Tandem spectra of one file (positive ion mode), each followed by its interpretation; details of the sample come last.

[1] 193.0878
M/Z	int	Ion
107.052	2.7
135.042	10.5
136.046	2.1
151.039	43.5	C8H7O3+ (loss of C3H6)
152.043	5.1
193.086	100.0	C11H13O3+ (precursor)
Annotation: Best ion formula, uncertain: C11H13O3+. A better scan would help confirm this. Elutes at 2.5 min.

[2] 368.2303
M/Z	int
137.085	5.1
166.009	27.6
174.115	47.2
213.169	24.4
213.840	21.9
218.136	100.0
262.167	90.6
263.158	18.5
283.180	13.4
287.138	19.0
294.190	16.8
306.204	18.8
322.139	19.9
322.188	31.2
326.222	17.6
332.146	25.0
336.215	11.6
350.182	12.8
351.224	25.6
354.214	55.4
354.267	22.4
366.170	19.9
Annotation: Best ion formula, uncertain: C16H34NO8+. This ion alone may not settle the call. Elutes at 2.4 min.

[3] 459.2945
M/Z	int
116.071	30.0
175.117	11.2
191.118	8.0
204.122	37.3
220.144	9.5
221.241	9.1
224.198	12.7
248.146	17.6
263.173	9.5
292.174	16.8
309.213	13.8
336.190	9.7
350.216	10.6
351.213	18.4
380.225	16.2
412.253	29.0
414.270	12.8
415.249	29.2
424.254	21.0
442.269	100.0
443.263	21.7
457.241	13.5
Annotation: Precursor loses NH3 to 442.269, H2O + NH3 to 424.254, CH3NO to 414.270. By mass alone: 116.071 C5H10NO2+. Candidate ion formulas, none certain: C25H39N4O4+, score 0.38. Elutes at 2.5 min.

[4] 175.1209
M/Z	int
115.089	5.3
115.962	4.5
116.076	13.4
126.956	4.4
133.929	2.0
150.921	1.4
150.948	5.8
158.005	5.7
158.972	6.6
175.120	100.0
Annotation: Best ion formula, uncertain: C6H15N4O2+. A better scan would help confirm this. Elutes at 0.8 min.

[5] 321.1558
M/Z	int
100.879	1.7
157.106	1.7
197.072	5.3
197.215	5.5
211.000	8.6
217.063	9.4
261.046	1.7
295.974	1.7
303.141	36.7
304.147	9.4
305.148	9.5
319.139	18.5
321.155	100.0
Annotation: Candidate ion formulas, none certain: C15H21N4O4+, score 0.25. Elutes at 2.0 min.

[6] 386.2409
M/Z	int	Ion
89.062	11.1
130.092	9.8
133.090	9.7
147.066	7.7
159.081	5.0	C11H11O+
174.118	14.6
177.111	4.9
209.077	4.2
221.137	4.3
235.119	5.5
263.157	6.4	C18H19N2+
341.142	4.5
341.182	76.6	C18H26N2NaO3+ (loss of C2H7N)
342.178	10.3	C17H25N3NaO3+ (loss of C3H8)
350.219	6.8
354.220	5.6
368.184	4.3
368.225	6.5
369.220	9.7
369.240	10.7
384.254	4.5
386.241	100.0	C20H33N3NaO3+ (precursor)
Annotation: Best ion formula, uncertain: C20H33N3NaO3+. A better scan would help confirm this. Elutes at 2.3 min.

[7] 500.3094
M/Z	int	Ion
89.065	7.5
174.115	13.5
175.113	7.0	C12H15O+
218.140	46.2	C10H20NO4+
219.146	10.1
249.113	4.6	C14H17O4+
262.165	63.5	C12H24NO5+
263.169	11.3
306.188	51.6	C14H28NO6+
307.200	12.0
350.217	55.9	C16H32NO7+
394.240	19.8	C18H36NO8+
395.246	6.1
429.219	5.0
438.282	5.0
456.246	4.7	C19H38NO11+ (loss of C3H8)
458.296	5.3	C20H44NO10+ (loss of C2H2O)
459.276	10.2	C20H43O11+ (loss of C2H3N)
486.292	15.2	C21H44NO11+ (loss of CH2)
496.274	5.9
497.255	5.7
500.308	100.0	C22H46NO11+ (precursor)
Annotation: Best ion formula, uncertain: C22H46NO11+. This ion alone may not settle the call. Elutes at 2.7 min.

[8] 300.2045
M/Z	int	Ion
133.088	6.5
177.111	6.5
283.176	100.0	C12H27O7+ (loss of NH3)
284.177	14.9
300.208	10.1
Annotation: Best ion formula, uncertain: C12H30NO7+. This ion alone may not settle the call. Elutes at 2.0 min.

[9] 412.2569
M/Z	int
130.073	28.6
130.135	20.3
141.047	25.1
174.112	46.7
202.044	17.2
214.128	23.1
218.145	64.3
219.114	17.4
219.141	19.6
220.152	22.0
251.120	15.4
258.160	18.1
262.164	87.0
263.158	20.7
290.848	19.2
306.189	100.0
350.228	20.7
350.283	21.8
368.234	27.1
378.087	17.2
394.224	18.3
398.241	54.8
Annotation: Best ion formula, uncertain: C18H38NO9+. This ion alone may not settle the call. Elutes at 2.4 min.

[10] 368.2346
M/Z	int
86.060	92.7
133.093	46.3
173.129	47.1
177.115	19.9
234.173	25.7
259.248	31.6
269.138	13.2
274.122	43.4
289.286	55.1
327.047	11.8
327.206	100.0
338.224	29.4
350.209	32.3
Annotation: Precursor loses CH2O to 338.224. By mass alone: 86.060 C4H8NO+. Elutes at 2.4 min.

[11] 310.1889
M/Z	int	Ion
101.982	7.7	C2NO4+
115.075	16.2	C6H11O2+
116.072	7.7	C5H10NO2+
132.078	35.9
155.186	22.2
160.095	100.0	C7H14NO3+
177.125	27.8	C12H17O+
182.987	33.3
192.963	39.3
204.122	61.5	C9H18NO4+
205.765	5.1
228.857	26.5
239.991	42.7
248.160	21.4
282.185	28.6
283.195	30.3
310.189	79.5	C13H28NO7+ (precursor)
Annotation: C13H28NO7+; most likely C13H27NO7 as [M+H]+. No structure assigned. A better scan would help confirm this. Elutes at 2.0 min.
Candidates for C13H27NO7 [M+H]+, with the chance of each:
  O=CN(CCOCCOCCO)CCOCCOCCO (in silico) (12%)
  CNC(=O)COCCOCCOCCOCCOCCO (4%)
  not listed (84%)

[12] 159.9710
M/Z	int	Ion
78.993	3.9
97.971	55.1	C3NOS+ (loss of CH2O3)
100.933	15.3
113.963	18.2	C3NO2S+ (loss of CH2O2)
114.066	10.5
114.093	11.8
126.989	26.5
131.971	15.1
141.960	100.0	C4NO3S+ (loss of H2O)
142.954	19.7
153.991	12.9
Annotation: Best ion formula, uncertain: C4H2NO4S+. A better scan would help confirm this. Elutes at 1.2 min.

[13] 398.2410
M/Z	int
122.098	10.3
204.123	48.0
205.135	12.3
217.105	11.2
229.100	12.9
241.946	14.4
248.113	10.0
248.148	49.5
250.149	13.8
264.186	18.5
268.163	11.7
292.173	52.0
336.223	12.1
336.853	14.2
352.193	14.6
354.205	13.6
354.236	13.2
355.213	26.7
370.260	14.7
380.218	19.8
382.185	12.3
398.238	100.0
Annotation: Best ion formula, uncertain: C17H36NO9+. A better scan would help confirm this. Elutes at 2.3 min.

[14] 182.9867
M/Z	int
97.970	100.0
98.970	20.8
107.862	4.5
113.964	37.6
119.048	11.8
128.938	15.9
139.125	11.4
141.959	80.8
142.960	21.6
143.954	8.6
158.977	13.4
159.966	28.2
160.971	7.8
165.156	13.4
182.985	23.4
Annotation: Likely inorganic or metal-containing ion. Elutes at 2.0 min.

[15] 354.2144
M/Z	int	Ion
89.059	8.8	C4H9O2+
130.093	12.1
141.131	11.4
160.096	14.8	C7H14NO3+
204.124	71.8	C9H18NO4+
220.158	13.9
221.138	9.4	C10H21O5+
233.946	9.4
248.145	29.9
249.159	8.5
265.111	8.7
265.134	7.0
292.173	26.3	C13H26NO6+ (loss of C2H6O2)
308.172	6.5	C13H26NO7+ (loss of C2H6O)
311.177	12.5
326.217	15.9	C14H32NO7+ (loss of CO)
336.199	10.9	C15H30NO7+ (loss of H2O)
336.259	7.7
339.182	13.5
347.190	11.8
352.303	7.9
354.209	100.0	C15H32NO8+ (precursor)
Annotation: C15H32NO8+; most likely C15H31NO8 as [M+H]+. No structure assigned. A better scan would help confirm this. Elutes at 2.2 min.

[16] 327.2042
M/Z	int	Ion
89.060	22.4	C4H9O2+
89.082	2.7
99.043	2.1	C5H7O2+
131.069	2.4	C6H11O3+
133.087	32.2	C6H13O3+
134.135	2.3
177.114	28.9
211.160	2.0
220.137	2.1
221.136	5.2	C10H21O5+
231.870	2.3
239.143	4.1
264.154	1.9
265.167	2.5	C12H25O6+ (loss of C2H6O2)
284.191	3.5
285.280	3.5
291.156	2.3
293.172	2.4
309.157	1.9
309.187	5.7	C14H29O7+ (loss of H2O)
313.117	2.0
327.202	100.0	C14H31O8+ (precursor)
Annotation: [M+H]+ of C14H30O8; best candidate, uncertain: heptaethylene glycol, OCCOCCOCCOCCOCCOCCOCCO. Class: Organooxygen compounds. Elutes at 2.3 min.
Candidates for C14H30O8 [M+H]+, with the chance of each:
  heptaethylene glycol, OCCOCCOCCOCCOCCOCCOCCO (58%)
  not listed (42%)

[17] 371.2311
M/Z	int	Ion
89.061	62.3	C4H9O2+
133.086	100.0	C6H13O3+
176.162	7.8
177.065	11.5
177.111	69.4	C8H17O4+
178.114	12.3
179.123	8.7
195.118	12.6	C15H15+
195.160	12.0
221.134	39.9
229.990	6.7
271.999	11.6
283.172	23.0	C12H27O7+ (loss of C4H8O2)
286.122	7.3
318.204	9.8
327.199	22.5	C14H31O8+ (loss of C2H4O)
337.152	7.4
352.207	8.0
353.216	14.3	C16H33O8+ (loss of H2O)
354.155	8.1
355.123	10.7
369.165	6.8
Annotation: The ion is C16H35O9+. A better scan would help confirm this. Elutes at 2.5 min.

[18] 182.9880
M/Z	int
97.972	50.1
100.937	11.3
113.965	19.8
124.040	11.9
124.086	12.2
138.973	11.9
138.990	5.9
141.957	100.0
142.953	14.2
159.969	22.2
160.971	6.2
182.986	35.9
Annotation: Likely inorganic or metal-containing ion. A better scan would help confirm this. Elutes at 1.4 min.

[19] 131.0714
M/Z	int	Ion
95.050	21.4	C6H7O+ (loss of 2 H2O)
110.022	14.2
112.966	20.1
113.060	52.1	C6H9O2+ (loss of H2O)
113.964	39.0
131.071	100.0	C6H11O3+ (precursor)
Annotation: C6H11O3+; most likely C6H10O3 as [M+H]+. No structure assigned. A better scan would help confirm this. Elutes at 0.9 min.
Candidates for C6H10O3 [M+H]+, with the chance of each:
  5-hydroxy-6-methyloxan-2-one, CC1OC(=O)CCC1O (6%)
  Mevalolactone, CC1(O)CCOC(=O)C1 (6%)
  5-(hydroxymethyl)-3-methyloxolan-2-one, CC1CC(CO)OC1=O (5%)
  4-Acetylbutyric acid, CC(=O)CCCC(=O)O (3%)
  not listed (80%)

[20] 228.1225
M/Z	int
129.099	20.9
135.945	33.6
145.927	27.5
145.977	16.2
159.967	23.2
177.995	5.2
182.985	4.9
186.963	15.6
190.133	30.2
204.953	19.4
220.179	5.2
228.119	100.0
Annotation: Best ion formula, uncertain: C9H19NNaO4+. This ion alone may not settle the call. Elutes at 1.2 min.

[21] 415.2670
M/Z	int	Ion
160.098	13.4	C7H14NO3+
175.113	6.9	C12H15O+
176.127	6.6	C8H18NO3+
204.128	16.8
218.134	11.4
248.145	9.3
262.163	13.1
292.178	14.0
308.202	7.0
336.248	6.9
347.095	6.1
350.218	10.1	C16H32NO7+ (loss of CH7NO2)
351.877	9.1
368.190	6.2
368.233	41.2
370.238	6.7
378.149	7.5
380.231	11.6	C17H34NO8+ (loss of H2O + NH3)
381.234	9.5
398.235	100.0	C17H36NO9+ (loss of NH3)
399.239	7.5
413.265	6.2
Annotation: Best ion formula, uncertain: C17H39N2O9+. This ion alone may not settle the call. Elutes at 2.3 min.

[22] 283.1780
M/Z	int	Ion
89.061	15.2	C4H9O2+
89.079	3.2
91.076	6.5	C4H11O2+
114.104	3.6
133.086	27.2	C6H13O3+
133.108	5.2
134.091	5.5
135.110	5.1
139.037	4.1
177.114	33.0	C8H17O4+
178.113	8.5
190.116	1.0
195.124	10.6	C8H19O5+ (loss of C4H8O2)
196.127	6.3
209.100	3.6	C8H17O6+ (loss of C4H10O)
215.905	3.5
221.131	3.7
239.144	13.7
249.079	3.2
267.942	3.2
283.177	100.0	C12H27O7+ (precursor)
Annotation: [M+H]+ of C12H26O7; best candidate, uncertain: Hexaethylene glycol, OCCOCCOCCOCCOCCOCCO. Class: Organooxygen compounds. A better scan would help confirm this. Elutes at 2.2 min.
Candidates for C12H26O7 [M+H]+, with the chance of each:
  Hexaethylene glycol, OCCOCCOCCOCCOCCOCCO (50%)
  not listed (50%)

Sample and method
Source: Homo sapiens
Mass spectrometer: maXis
Preparation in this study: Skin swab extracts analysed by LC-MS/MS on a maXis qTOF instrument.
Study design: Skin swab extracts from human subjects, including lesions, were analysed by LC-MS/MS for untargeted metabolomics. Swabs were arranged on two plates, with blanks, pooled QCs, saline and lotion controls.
Sample metadata: material: skin swab extract
Data set: skin swabs
MassIVE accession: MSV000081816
